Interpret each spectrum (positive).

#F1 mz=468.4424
85.0626:1 95.0774:1 97.0617:1 117.0713:1 123.0822:1[C8H11O+] 145.9789:1 179.1041:1 183.0408:2 311.2984:12 312.2993:2 328.3239:5[C20H42NO2+] 329.3223:1 368.3547:28[C23H46NO2+] 369.3138:1 369.3614:9 394.3939:1 397.2763:1 412.3820:1[C25H50NO3+ (C4H8 lost)] 438.3648:1 451.7384:1 466.3196:1 468.4438:100[C29H58NO3+ precursor]
-> Ion formula probably C29H58NO3+. This scan alone may not settle the call. Eluted at 9.4 min.
Ranked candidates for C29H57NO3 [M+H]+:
- CCCCCCCCCCCCCCCCCC(=O)OCCN1C(C)(C)CC(O)CC1(C)C, p=0.08
- CCCCCCCCCCCCCCCCCCOC(=O)CN1C(C)(C)CC(O)CC1(C)C, p=0.04
- something else, p=0.88

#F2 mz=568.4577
102.0898:2 123.1169:17[C9H15+] 311.2957:22[C20H39O2+] 312.2352:2 312.2996:6 368.3540:61[C23H46NO2+] 369.3568:20 566.5552:2 568.4577:100[C33H62NO6+ precursor]
-> Likely formula C33H61NO6 ([M+H]+, ion C33H62NO6+). Eluted at 9.6 min.
Ranked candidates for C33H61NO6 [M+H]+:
- CCCCCCCCCCCCCCCCCC(=O)OCCN1C(C)(C)CC(OC(=O)CCC(=O)O)CC1(C)C (in silico), p=0.21
- something else, p=0.79

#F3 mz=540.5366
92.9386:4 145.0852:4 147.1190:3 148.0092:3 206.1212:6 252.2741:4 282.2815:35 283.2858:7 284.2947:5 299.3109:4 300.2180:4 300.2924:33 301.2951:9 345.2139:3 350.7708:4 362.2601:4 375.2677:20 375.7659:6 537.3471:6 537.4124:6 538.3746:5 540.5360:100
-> Ion formula probably C34H70NO3+. Eluted at 9.5 min.

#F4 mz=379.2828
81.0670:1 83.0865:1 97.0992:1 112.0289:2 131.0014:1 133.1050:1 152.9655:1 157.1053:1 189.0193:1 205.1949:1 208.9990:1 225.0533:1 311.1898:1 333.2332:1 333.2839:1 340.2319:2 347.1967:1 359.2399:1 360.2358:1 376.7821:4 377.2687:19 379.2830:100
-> Ion formula C21H40NaO4+; adduct and structure open. This ion alone may not settle the call. Eluted at 9.7 min.

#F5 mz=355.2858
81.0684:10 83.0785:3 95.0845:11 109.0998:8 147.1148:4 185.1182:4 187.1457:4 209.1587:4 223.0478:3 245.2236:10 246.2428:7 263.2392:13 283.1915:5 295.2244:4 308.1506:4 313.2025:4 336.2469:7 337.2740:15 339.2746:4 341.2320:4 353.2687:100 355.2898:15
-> Likely formula C21H38O4 ([M+H]+, ion C21H39O4+). Eluted at 9.5 min.

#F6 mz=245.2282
93.0677:2 95.0878:4 119.0855:3[C9H11+] 121.1024:9[C9H13+] 122.1019:3 133.0991:13 137.1290:4 146.9814:3 147.1187:9[C11H15+ (C7H14 lost)] 149.1363:7 151.1495:8[C11H19+ (C7H10 lost)] 161.1335:14[C12H17+ (C6H12 lost)] 163.1493:17[C12H19+ (C6H10 lost)] 164.1544:3 175.1471:7[C13H19+ (C5H10 lost)] 177.1656:4[C13H21+ (C5H8 lost)] 187.9751:3 189.1630:3[C14H21+ (C4H8 lost)] 205.1084:4 209.2400:3 217.1964:5[C16H25+ (C2H4 lost)] 245.2284:100[C18H29+ precursor]
-> Ion formula probably C18H29+. Possibly formed in the source. Eluted at 9.2 min.

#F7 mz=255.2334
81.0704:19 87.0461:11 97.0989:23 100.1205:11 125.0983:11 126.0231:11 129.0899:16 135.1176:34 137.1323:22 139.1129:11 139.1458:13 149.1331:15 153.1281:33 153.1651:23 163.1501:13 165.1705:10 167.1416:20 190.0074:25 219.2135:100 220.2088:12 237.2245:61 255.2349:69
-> Ion formula C16H31O2+; adduct and structure open. Eluted at 9.6 min.

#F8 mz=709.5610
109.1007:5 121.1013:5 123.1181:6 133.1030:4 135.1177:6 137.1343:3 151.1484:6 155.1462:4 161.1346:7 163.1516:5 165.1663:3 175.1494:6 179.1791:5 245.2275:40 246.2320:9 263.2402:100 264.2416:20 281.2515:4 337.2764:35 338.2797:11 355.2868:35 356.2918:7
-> Ion formula C42H77O8+; adduct and structure open. Much of the strong signal is not assigned to this ion. Eluted at 9.2 min.

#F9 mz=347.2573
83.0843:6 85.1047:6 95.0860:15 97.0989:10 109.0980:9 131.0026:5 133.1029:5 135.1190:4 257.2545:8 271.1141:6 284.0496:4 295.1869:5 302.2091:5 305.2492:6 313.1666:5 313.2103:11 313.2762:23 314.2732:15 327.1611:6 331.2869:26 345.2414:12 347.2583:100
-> By mass alone: 95.0860 C7H11+, 83.0843 C6H11+. No confident formula. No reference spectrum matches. Eluted at 9.6 min.

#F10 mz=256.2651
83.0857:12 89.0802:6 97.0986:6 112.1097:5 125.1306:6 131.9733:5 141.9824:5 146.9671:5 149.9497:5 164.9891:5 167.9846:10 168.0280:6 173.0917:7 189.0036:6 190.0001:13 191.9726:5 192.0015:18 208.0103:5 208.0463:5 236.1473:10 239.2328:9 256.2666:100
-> Ion formula probably C16H34NO+. This scan alone may not settle the call. Eluted at 9.4 min.

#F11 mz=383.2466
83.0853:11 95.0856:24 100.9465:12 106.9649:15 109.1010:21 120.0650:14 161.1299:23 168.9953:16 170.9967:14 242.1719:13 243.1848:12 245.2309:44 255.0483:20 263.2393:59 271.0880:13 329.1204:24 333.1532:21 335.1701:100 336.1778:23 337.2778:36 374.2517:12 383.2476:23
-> By mass alone: 120.0650 C4H10NO3+, 83.0853 C6H11+. No confident formula. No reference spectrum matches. Eluted at 9.3 min.

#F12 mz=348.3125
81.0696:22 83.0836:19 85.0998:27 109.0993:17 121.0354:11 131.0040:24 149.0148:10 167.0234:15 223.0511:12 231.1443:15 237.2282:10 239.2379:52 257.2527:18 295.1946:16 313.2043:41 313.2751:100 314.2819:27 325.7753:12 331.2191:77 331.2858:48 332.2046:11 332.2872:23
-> Ion formula C19H42NO4+; adduct and structure open. This scan alone may not settle the call. Much of the strong signal is not assigned to this ion. Eluted at 9.7 min.

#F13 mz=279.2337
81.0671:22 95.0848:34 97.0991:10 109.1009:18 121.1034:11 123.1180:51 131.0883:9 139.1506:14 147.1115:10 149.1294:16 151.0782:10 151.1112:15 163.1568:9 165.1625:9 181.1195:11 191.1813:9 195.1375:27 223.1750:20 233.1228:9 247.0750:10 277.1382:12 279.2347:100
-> Ion formula probably C18H31O2+. Eluted at 9.3 min.

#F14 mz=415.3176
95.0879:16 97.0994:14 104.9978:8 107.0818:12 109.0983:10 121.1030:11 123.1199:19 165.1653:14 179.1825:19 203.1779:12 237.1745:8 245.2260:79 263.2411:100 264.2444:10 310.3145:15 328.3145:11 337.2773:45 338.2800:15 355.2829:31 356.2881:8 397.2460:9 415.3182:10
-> By mass alone: 165.1653 C12H21+, 121.1030 C9H13+. No confident formula. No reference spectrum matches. Eluted at 9.2 min.

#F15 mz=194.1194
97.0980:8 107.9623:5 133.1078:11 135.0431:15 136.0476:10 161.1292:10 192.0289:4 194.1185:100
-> Ion formula probably C11H16NO2+. This scan alone may not settle the call. Eluted at 9.3 min.

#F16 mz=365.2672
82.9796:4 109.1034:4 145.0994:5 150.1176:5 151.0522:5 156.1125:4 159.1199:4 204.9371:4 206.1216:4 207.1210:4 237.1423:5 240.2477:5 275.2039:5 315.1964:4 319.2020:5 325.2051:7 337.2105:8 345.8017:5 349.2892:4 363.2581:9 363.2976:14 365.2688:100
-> Ion formula probably C20H38NaO4+. This ion alone may not settle the call. Eluted at 9.4 min.

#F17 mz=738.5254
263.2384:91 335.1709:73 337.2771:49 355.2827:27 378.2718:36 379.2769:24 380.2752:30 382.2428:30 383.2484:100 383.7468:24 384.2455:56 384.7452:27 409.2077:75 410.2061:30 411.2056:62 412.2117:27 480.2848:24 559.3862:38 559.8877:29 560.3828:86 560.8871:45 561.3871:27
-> Formula candidates: C38H77NO10P+ (84% of fragment height). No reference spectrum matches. Eluted at 9.3 min.

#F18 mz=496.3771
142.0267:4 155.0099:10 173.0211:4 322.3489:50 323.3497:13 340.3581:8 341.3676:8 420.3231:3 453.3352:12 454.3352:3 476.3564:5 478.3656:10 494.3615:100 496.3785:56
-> Ion formula C25H55NO6P+; adduct and structure open. Eluted at 9.6 min.

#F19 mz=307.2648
81.0687:33[C6H9+] 93.0704:13[C7H9+] 95.0860:28[C7H11+] 107.0844:14[C8H11+] 109.1010:32[C8H13+] 123.1175:21[C9H15+] 135.0728:18 137.1334:23[C10H17+] 145.0969:10 151.1518:13 161.1300:13 165.1346:18 177.1324:27 225.1158:10 243.2100:45[C18H27+ (C2H8O2 lost)] 261.2173:14 262.2395:16 291.9051:11 305.1442:19 305.2042:17 305.3076:14 307.2632:100[C20H35O2+ precursor]
-> Likely the lipid FA 18:3 ethyl ester (C20H34O2, [M+H]+). Eluted at 9.5 min.

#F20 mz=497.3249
95.0832:6 98.9847:35[H4O4P+] 104.1052:4 125.1306:5 131.0608:4 140.0679:11 155.0115:100 157.0167:4 173.0218:28[C3H10O6P+] 229.0481:56 235.2151:5 249.2590:7[C18H33+] 309.2644:4 325.3044:5 356.2638:4 376.7397:4 385.1983:5[C16H34O8P+] 393.1967:4 423.2886:7[C21H44O6P+ (C3H6O2 lost)] 455.3002:4 495.3228:9 497.3264:53
-> Likely the lipid LPG O-18:1 (C24H49O8P, [M+H]+). Eluted at 9.4 min.

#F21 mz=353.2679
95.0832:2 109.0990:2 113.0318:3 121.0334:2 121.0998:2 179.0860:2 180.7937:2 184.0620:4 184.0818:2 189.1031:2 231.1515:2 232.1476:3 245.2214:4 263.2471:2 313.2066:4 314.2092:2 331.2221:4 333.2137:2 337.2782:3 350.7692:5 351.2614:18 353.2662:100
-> Ion formula probably C21H37O4+. This scan alone may not settle the call. Eluted at 9.5 min.

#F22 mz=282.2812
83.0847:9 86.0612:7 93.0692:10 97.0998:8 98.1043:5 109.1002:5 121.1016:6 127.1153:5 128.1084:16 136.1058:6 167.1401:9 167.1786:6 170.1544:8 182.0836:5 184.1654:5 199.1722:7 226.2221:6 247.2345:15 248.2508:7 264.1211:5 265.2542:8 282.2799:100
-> Ion formula C18H36NO+; adduct and structure open. Eluted at 9.7 min.

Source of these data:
Species: Mus musculus
Mass spectrometer: maXis
Preparation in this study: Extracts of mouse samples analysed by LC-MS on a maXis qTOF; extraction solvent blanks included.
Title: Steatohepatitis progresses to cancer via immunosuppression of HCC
